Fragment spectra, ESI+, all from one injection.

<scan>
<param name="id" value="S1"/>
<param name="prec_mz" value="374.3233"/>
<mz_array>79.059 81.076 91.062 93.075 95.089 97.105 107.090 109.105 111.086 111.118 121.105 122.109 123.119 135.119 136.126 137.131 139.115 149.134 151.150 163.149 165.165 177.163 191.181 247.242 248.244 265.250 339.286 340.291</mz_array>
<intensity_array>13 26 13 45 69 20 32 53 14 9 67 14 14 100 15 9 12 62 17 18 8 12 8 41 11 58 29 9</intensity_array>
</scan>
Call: Ion formula C21H44NO4+; adduct and structure open. Some main peaks are unassigned, so the spectrum may be mixed. Retention 8.4 min.

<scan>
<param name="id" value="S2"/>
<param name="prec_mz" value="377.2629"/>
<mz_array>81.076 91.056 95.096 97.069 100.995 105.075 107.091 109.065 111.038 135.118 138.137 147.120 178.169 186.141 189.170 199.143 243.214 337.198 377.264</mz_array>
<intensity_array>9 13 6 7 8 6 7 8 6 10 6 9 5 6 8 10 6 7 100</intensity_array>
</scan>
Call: Ion formula C21H38NaO4+; adduct and structure open. Another ion of the same compound would help confirm this. Retention 7.9 min.

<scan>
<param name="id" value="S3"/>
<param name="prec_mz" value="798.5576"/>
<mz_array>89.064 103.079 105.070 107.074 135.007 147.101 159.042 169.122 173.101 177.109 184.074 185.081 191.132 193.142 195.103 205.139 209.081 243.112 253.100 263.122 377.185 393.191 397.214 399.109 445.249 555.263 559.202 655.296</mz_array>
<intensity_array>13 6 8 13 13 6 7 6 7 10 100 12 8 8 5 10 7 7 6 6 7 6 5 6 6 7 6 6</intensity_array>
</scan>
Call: Likely formula C44H80NO9P ([M+H]+, ion C44H81NO9P+). Confidence 0.76. Retention 8.7 min.

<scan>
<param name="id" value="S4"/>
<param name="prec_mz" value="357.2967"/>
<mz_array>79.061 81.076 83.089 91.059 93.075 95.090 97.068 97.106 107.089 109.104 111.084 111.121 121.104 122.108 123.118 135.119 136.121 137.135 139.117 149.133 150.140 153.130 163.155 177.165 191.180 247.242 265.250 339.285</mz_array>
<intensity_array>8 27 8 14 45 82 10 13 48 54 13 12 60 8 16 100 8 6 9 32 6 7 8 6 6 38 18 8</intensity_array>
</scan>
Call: Ion formula C21H41O4+; adduct and structure open. Some main peaks are unassigned, so the spectrum may be mixed. Retention 8.4 min.

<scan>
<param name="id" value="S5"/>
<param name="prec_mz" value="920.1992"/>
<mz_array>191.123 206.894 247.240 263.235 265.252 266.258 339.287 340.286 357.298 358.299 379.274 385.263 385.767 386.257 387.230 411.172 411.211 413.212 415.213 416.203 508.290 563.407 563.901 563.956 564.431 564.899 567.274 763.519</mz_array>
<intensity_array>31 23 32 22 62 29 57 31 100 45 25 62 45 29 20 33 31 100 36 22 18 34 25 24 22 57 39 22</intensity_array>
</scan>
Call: Best ion formula, uncertain: C30H49N7O18P3S+. Confidence 0.61. Retention 8.4 min.
Candidates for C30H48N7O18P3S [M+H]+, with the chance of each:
7-Methyl-3-oxo-6-octenoyl-CoA, CC(C)=CCCC(=O)CC(=O)SCCNC(=O)CCNC(=O)C(O)C(C)(C)COP(=O)(O)OP(=O)(O)OCC1OC(n2cnc3c(N)ncnc32)C(O)C1OP(=O)(O)O (11%)
something else (89%)

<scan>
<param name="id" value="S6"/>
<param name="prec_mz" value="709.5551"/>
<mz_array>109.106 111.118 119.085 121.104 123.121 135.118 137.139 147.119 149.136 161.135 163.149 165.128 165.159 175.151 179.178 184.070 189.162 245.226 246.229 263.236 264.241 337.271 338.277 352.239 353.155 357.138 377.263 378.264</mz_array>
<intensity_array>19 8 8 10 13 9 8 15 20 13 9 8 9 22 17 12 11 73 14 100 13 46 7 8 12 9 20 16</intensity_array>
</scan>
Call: Best ion formula, uncertain: C42H77O8+. A better scan would help confirm this. Confidence 0.89. Retention 7.9 min.

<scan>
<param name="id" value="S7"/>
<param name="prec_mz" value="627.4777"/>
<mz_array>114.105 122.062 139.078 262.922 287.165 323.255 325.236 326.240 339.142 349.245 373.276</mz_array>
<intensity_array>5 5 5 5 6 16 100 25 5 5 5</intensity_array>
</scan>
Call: Best ion formula, uncertain: C34H68NaO8+. Confidence 0.76. Retention 7.5 min.

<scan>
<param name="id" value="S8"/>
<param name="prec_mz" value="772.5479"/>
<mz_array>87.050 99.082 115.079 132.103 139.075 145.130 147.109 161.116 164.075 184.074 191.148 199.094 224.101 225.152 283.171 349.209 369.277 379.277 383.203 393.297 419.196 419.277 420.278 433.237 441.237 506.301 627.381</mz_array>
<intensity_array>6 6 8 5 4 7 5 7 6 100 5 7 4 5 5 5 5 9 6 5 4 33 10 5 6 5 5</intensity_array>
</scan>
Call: A weak lead: PC 34:3;O, C42H78NO9P, [M+H]+. Confidence 0.60. Retention 8.5 min.

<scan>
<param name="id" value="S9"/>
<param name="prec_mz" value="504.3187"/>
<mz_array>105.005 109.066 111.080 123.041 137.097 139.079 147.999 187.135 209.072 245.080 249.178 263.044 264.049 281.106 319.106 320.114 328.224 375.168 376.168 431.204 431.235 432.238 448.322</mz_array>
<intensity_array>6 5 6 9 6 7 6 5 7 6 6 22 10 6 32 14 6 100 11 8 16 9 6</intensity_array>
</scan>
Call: Best ion formula, uncertain: C31H42N3O3+. Confidence 0.78. Retention 8.8 min.

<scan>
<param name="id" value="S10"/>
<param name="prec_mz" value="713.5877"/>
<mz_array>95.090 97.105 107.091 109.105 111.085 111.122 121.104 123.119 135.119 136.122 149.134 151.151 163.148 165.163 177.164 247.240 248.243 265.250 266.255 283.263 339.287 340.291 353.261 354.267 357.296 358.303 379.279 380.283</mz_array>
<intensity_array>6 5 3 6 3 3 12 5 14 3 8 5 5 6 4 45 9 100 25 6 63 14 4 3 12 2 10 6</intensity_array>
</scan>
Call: Ion formula C42H81O8+; adduct and structure open. A better scan would help confirm this. Retention 8.4 min.

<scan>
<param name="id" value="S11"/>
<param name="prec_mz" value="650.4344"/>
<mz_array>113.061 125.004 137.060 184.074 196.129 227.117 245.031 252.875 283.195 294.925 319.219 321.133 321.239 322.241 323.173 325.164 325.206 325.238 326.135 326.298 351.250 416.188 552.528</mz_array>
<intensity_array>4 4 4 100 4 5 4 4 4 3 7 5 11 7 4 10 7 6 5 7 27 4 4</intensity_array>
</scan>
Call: Likely the lipid PC 25:1;O (C33H64NO9P, [M+H]+). Confidence 0.73. Retention 7.7 min.

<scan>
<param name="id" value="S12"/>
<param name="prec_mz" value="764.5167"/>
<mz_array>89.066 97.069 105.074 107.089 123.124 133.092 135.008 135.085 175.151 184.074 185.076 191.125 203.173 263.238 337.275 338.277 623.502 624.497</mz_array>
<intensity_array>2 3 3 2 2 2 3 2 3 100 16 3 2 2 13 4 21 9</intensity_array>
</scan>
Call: Ion formula C43H75NO8P+; adduct and structure open. Likely class: Glycerophospholipids. A better scan would help confirm this. Confidence 0.95. Retention 8.7 min.

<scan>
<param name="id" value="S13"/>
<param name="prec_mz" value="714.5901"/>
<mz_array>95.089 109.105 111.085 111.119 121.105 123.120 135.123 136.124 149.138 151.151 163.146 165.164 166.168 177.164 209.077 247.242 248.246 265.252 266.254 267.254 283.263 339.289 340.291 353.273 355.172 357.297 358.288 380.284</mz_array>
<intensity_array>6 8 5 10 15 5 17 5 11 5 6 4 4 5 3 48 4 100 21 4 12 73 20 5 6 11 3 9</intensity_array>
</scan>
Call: Best ion formula, uncertain: C42H81O8+. The selected precursor is its M+1 isotope peak. Confidence 0.73. Retention 8.4 min.

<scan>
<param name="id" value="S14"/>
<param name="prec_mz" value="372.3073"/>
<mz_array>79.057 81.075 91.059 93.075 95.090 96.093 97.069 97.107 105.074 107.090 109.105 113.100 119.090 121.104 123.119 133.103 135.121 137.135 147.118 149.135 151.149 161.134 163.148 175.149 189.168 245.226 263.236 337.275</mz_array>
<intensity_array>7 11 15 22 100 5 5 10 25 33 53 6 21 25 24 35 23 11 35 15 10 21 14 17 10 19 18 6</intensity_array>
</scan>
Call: Ion formula C21H42NO4+; adduct and structure open. Some main peaks are unassigned, so the spectrum may be mixed. Retention 7.9 min.

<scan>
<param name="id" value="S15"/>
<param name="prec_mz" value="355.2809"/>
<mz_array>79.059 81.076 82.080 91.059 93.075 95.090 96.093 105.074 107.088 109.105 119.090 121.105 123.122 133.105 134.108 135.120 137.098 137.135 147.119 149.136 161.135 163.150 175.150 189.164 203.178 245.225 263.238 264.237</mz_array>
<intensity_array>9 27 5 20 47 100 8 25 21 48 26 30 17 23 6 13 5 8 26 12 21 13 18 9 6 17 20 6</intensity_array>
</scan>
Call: Best ion formula, uncertain: C21H39O4+. Another ion of the same compound would help confirm this. Some main peaks are unassigned, so the spectrum may be mixed. Retention 7.9 min.

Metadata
Organism or sample type: Mus musculus
Acquired on: maXis 4G
Treatment: taurocholic acid gavage
Extract: methanol-water (7:3)
Material: gallbladder
Data set: Bile acids gavage experiment
Keywords: bile acids, mice
